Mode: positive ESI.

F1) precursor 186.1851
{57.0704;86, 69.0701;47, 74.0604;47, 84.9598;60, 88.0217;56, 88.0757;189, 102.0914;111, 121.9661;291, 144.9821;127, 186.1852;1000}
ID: Ion formula C11H24NO+; adduct and structure open. Elutes at 5.5 min.

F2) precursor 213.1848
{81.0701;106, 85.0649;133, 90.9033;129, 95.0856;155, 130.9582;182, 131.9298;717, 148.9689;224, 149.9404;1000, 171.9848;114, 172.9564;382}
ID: Tentative composition C13H25O2+. Much of the strong signal is not assigned to this ion. Elutes at 5.5 min.

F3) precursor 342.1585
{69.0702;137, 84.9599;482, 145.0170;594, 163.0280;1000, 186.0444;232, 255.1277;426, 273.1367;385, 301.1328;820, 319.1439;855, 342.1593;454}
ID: Reads as metal adduct ion. Elutes at 5.5 min.

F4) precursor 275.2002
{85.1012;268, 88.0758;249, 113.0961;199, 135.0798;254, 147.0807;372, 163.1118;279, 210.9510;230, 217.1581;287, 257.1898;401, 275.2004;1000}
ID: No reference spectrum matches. No formula scored well. Mass differences fit H2O to 257.1898. By mass alone: 163.1118 C11H15O+, 113.0961 C7H13O+, 85.1012 C6H13+. Elutes at 5.6 min.

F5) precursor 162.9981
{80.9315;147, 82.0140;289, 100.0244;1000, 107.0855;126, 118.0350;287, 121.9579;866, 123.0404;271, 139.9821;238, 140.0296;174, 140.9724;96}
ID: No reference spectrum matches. No formula scored well. Elutes at 5.6 min.

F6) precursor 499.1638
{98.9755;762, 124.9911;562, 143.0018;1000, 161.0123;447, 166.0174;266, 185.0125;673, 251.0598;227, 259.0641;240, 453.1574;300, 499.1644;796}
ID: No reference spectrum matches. Tentative formulas, best first: C23H33O8P2+ 0.43. Mass differences fit CH2O2 to 453.1574. Elutes at 5.6 min.

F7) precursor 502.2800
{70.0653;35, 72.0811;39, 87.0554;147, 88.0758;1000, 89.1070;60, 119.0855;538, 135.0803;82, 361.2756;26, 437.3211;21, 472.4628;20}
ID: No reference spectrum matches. No formula scored well. By mass alone: 135.0803 C9H11O+, 119.0855 C9H11+, 89.1070 C4H13N2+, 88.0758 C4H10NO+, 87.0554 C3H7N2O+. Elutes at 5.6 min.

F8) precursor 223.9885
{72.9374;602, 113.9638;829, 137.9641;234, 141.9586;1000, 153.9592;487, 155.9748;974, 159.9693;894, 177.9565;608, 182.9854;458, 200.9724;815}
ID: Reads as inorganic or metal-containing ion. Elutes at 5.6 min.

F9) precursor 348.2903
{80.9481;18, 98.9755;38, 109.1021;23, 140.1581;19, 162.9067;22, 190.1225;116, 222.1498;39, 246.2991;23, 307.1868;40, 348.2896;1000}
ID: Ion formula C22H38NO2+; adduct and structure open. A better scan would help confirm this. Elutes at 5.6 min.
Peak assignments: 109.1021 C8H13+; 190.1225 C12H16NO+; 222.1498 C13H20NO2+; 348.2896 C22H38NO2+ (precursor)

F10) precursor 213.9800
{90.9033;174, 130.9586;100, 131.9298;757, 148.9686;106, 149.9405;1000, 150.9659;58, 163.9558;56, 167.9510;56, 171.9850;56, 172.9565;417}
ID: Reads as inorganic or metal-containing ion. Elutes at 5.7 min.

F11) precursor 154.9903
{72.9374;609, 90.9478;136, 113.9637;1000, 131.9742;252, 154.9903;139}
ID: Reads as inorganic or metal-containing ion. Elutes at 5.7 min.

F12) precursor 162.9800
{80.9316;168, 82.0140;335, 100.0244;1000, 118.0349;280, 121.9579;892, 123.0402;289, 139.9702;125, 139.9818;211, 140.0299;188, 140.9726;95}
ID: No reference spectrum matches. No formula scored well. Elutes at 5.7 min.

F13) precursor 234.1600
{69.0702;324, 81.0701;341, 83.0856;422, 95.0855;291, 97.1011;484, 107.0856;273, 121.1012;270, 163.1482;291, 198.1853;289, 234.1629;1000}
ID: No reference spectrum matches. Tentative formulas, best first: C13H20N3O+ 0.49. By mass alone: 163.1482 C12H19+, 121.1012 C9H13+, 107.0856 C8H11+, 97.1011 C7H13+, 95.0855 C7H11+, 83.0856 C6H11+, 81.0701 C6H9+, 69.0702 C5H9+. Elutes at 5.7 min.

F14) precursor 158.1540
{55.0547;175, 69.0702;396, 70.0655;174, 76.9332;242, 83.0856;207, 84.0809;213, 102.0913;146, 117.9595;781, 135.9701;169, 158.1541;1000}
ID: Likely formula C9H19NO ([M+H]+, ion C9H20NO+). Elutes at 5.7 min.

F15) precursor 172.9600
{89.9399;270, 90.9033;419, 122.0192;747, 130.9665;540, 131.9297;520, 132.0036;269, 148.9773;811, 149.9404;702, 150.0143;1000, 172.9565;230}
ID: Reads as inorganic or metal-containing ion. Elutes at 5.7 min.

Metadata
Species: Mus musculus
Instrument: Q Exactive
Extract: methanol-water (4:1)
Material: serum
Method: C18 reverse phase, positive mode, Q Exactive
Health: healthy
Strain: C57BL/6N
Treatment: control (no sleep deprivation)
Project: ONR Primary - plasma
